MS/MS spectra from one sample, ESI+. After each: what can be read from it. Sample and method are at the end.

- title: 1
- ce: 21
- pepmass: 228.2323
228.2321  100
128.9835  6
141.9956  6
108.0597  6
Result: Ion formula probably C14H30NO+. A better scan would help confirm this. Eluted at 1458 s.

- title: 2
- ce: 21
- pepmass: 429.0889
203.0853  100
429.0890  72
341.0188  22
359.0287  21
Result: Likely siloxane background ion. The spectrum may be mixed. Eluted at 1459 s.

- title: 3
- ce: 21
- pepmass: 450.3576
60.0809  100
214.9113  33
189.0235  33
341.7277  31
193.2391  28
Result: Ion formula probably C27H48NO4+. Some main peaks are unassigned, so the spectrum may be mixed. Eluted at 1459 s.

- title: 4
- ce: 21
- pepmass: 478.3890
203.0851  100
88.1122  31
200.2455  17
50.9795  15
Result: Ion formula probably C29H52NO4+. Eluted at 1459 s.

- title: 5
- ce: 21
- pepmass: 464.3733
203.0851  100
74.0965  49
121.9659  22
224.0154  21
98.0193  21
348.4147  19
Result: Ion formula probably C28H50NO4+. Eluted at 1459 s.

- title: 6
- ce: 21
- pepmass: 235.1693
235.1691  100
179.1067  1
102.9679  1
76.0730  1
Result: Ion formula probably C15H23O2+. Eluted at 1461 s.

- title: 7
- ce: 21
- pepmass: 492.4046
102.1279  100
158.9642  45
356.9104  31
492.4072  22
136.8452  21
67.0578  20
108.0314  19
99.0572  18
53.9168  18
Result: Ion formula probably C30H54NO4+. A better scan would help confirm this. Some main peaks are unassigned, so the spectrum may be mixed. Eluted at 1461 s.

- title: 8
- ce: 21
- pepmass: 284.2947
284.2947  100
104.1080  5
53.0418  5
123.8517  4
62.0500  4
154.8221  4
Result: Ion formula probably C18H38NO+. Eluted at 1461 s.

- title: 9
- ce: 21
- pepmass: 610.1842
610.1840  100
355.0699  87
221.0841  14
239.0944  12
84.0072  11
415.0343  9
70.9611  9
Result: Likely siloxane background ion. Eluted at 1461 s.

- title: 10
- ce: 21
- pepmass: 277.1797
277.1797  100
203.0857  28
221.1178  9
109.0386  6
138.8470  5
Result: Ion formula probably C17H25O3+. A better scan would help confirm this. Eluted at 1461 s.

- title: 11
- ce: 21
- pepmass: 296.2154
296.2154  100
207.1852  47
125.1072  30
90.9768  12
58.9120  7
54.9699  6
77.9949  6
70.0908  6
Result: Tentative formulas, best first: C16H30N3S+ 0.37. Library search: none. Eluted at 1461 s.

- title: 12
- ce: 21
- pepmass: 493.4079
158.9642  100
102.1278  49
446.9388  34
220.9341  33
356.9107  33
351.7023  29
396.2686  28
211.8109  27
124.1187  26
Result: Ion formula probably C30H54NO4+. What was isolated is the M+1 isotope of that ion. The spectrum may be mixed. Eluted at 1461 s.

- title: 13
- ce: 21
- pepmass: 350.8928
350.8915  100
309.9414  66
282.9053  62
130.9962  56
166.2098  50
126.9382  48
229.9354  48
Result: Likely inorganic or metal-containing ion. Eluted at 1462 s.

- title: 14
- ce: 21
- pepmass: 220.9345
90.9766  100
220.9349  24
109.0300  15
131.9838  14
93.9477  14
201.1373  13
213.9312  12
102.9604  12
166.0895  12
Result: Likely inorganic or metal-containing ion. The spectrum may be mixed. Eluted at 1462 s.

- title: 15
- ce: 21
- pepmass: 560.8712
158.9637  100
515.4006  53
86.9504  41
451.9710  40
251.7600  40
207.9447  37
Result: Likely inorganic or metal-containing ion. Eluted at 1462 s.

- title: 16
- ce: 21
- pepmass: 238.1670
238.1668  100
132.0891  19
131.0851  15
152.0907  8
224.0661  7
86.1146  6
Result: Ion formula C18H21+; adduct and structure open. What was isolated is the M+1 isotope of that ion. Eluted at 1462 s.

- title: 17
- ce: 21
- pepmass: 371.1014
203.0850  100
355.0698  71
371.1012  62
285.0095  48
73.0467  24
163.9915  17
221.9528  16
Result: Likely siloxane background ion. Eluted at 1462 s.

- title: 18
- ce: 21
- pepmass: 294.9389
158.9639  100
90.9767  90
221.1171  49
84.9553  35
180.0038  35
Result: Likely inorganic or metal-containing ion. Eluted at 1463 s.

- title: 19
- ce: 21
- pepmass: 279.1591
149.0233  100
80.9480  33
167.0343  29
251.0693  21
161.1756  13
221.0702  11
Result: Ion formula probably C16H23O4+. Class: Benzene and substituted derivatives. A better scan would help confirm this. Eluted at 1464 s.
Fragment ions: 167.0343: C8H7O4+; 149.0233: C8H5O3+
Ranked candidates for C16H22O4 [M+H]+: 0.14 Octyl hydrogen phthalate, CCCCCCCCOC(=O)c1ccccc1C(=O)O; 0.03 Diisobutyl phthalate, CC(C)COC(=O)c1ccccc1C(=O)OCC(C)C; 0.03 O=C1CCC2(CC1)OOC1(O2)C2CC3CC(C2)CC1C3; 0.80 other

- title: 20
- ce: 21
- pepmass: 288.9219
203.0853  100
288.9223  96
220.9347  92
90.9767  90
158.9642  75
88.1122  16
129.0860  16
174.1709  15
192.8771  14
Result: Likely inorganic or metal-containing ion. Eluted at 1464 s.

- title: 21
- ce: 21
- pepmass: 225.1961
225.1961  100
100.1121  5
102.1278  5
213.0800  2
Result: C13H25N2O+; most likely C13H24N2O as [M+H]+. No structure assigned. Eluted at 1465 s.
Fragment ions: 225.1961: C13H25N2O+ (precursor); 102.1278: C6H16N+; 100.1121: C6H14N+
Ranked candidates for C13H24N2O [M+H]+: 0.36 Dicyclohexylurea, O=C(NC1CCCCC1)NC1CCCCC1; 0.64 other

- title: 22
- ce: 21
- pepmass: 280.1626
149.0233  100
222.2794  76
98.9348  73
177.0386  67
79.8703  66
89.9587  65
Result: Ion formula C16H23O4+; adduct and structure open. What was isolated is the M+1 isotope of that ion. Eluted at 1465 s.

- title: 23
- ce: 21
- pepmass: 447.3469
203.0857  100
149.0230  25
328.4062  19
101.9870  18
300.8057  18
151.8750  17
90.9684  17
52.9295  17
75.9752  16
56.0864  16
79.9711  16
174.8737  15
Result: Ion formula probably C28H47O4+. Some main peaks are unassigned, so the spectrum may be mixed. Eluted at 1465 s.

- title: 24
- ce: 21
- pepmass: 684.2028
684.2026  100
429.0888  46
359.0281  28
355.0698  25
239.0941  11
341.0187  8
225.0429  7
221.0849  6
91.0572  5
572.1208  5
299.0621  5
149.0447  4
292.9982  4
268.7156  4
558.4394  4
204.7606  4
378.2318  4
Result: Likely siloxane background ion. Eluted at 1466 s.

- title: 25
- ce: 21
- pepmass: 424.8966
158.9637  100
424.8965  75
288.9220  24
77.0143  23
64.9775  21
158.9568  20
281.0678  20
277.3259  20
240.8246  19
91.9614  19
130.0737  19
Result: Likely inorganic or metal-containing ion. Eluted at 1466 s.

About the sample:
Sample origin: Homo sapiens; human cytomegalovirus
Instrument: Thermo Orbitrap Exploris 240
Preparation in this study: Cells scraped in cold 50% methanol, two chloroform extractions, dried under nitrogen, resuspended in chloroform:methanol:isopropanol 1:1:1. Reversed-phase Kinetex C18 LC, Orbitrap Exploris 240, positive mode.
Method: positive mode, reversed phase C18
Treatment: HCMV infection with vehicle (water)
Material: cultured primary fibroblast cells
Time: 72 hours post infection
Strain: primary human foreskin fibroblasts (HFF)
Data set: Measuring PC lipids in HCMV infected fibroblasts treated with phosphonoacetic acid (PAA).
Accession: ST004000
